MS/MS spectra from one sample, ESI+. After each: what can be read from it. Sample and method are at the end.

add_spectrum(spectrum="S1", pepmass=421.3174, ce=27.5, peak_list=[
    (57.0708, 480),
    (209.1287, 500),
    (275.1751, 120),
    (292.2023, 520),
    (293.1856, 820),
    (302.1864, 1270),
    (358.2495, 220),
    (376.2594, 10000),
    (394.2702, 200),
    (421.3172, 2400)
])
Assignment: Precursor loses C2H7N to 376.2594. Ranked ion formulas (unconfirmed): C23H41N4O3+ (score 0.53, explains 74%). Top candidate: [M+H]+ of C23H40N4O3. If C23H41N4O3+: fragments: 376.2594 C21H34N3O3+, 293.1856 C16H25N2O3+, 292.2023 C16H26N3O2+, 209.1287 C11H17N2O2+, 57.0708 C4H9+. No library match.

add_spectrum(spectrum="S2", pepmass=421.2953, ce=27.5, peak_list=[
    (55.0552, 330, "C4H7+"),
    (57.0345, 390, "C3H5O+"),
    (67.0551, 350, "C5H7+"),
    (69.0705, 1120, "C5H9+"),
    (79.0551, 380, "C6H7+"),
    (81.0706, 1240, "C6H9+"),
    (93.0704, 440, "C7H9+"),
    (95.0861, 1050, "C7H11+"),
    (97.0657, 400, "C6H9O+"),
    (105.0703, 330, "C8H9+"),
    (107.0859, 1130, "C8H11+"),
    (109.0652, 730, "C7H9O+"),
    (121.1016, 380, "C9H13+"),
    (123.0803, 380, "C8H11O+"),
    (133.1013, 310, "C10H13+"),
    (135.0806, 2649, "C9H11O+"),
    (135.1173, 360, "C10H15+"),
    (137.0599, 330, "C8H9O2+"),
    (145.1015, 400, "C11H13+"),
    (149.0963, 450, "C10H13O+"),
    (161.0961, 280, "C11H13O+"),
    (177.1276, 1740, "C12H17O+"),
    (181.1228, 310, "C11H17O2+"),
    (305.2484, 1490, "C20H33O2+"),
    (329.2496, 780),
    (347.2578, 1740, "C22H35O3+"),
    (365.2690, 260, "C22H37O4+"),
    (421.2956, 10000, "precursor")
])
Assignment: Best ion formula, uncertain: C25H41O5+.

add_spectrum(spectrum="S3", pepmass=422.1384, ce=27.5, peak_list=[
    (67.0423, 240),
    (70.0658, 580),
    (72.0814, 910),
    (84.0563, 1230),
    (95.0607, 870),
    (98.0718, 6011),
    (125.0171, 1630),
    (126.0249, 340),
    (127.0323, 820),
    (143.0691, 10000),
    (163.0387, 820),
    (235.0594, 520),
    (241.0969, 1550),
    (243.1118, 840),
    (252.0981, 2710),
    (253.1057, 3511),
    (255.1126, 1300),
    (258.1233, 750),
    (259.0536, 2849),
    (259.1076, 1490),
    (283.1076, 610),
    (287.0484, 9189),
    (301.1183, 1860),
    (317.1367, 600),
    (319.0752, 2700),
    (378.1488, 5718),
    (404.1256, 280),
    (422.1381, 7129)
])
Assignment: Precursor loses CO2 to 378.1488. Ranked ion formulas (unconfirmed): C19H24N3O6S+ (score 0.86, explains 94%). Top candidate: [M+H]+ of C19H23N3O6S. If C19H24N3O6S+: peaks explained: 378.1488 C18H24N3O4S+, 319.0752 C15H15N2O4S+, 301.1183 C16H17N2O4+, 287.0484 C14H11N2O3S+, 283.1076 C16H15N2O3+, 259.1076 C14H15N2O3+, 259.0536 C13H11N2O2S+, 258.1233 C14H16N3O2+, 255.1126 C15H15N2O2+, 253.1057 C17H17S+, 252.0981 C11H14N3O4+, 241.0969 C14H13N2O2+, 163.0387 C9H7O3+, 127.0323 C5H7N2S+, 125.0171 C5H5N2S+, 98.0718 C4H8N3+, 95.0607 C5H7N2+, 84.0563 C3H6N3+, 72.0814 C4H10N+, 70.0658 C4H8N+. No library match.

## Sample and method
Source given for the study: Selaginella moellendorffii
Instrument: Q Exactive
Title: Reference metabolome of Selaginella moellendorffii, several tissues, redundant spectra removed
